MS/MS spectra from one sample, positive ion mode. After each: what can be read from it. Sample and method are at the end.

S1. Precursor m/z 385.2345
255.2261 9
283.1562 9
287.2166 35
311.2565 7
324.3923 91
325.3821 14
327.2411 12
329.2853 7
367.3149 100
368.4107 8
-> Composition C22H34NaO4+; not identified further. A better scan would help confirm this. Elutes at 1604 s.

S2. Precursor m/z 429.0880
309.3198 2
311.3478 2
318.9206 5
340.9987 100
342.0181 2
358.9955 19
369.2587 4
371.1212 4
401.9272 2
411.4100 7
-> Reads as siloxane background ion. A better scan would help confirm this. Estimated probability 0.93. Elutes at 1630 s.

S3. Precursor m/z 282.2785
95.0855 7 C7H11+ loss of C11H25NO
97.1011 12 C7H13+ loss of C11H23NO
111.1169 8 C8H15+ loss of C10H21NO
114.0915 8 C6H12NO+ loss of C12H24
128.1072 7 C7H14NO+ loss of C11H22
135.1171 11 C10H15+ loss of C8H21NO
149.1328 9 C11H17+ loss of C7H19NO
247.2426 32 C18H31+ loss of H2O + NH3
265.2531 29 C18H33O+ loss of NH3
282.2796 100 C18H36NO+ (precursor)
-> Tentatively the lipid FA 18:1 amide (C18H35NO, [M+H]+). Estimated probability 0.61. Elutes at 1614 s.

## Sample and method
Organism or sample type: Homo sapiens
Instrument: LTQ Orbitrap Velos
Material: Calu-3 2B4 cells
Treatment: mock infection
Time: 0 hours
Method: lipidomics, positive mode
Dataset: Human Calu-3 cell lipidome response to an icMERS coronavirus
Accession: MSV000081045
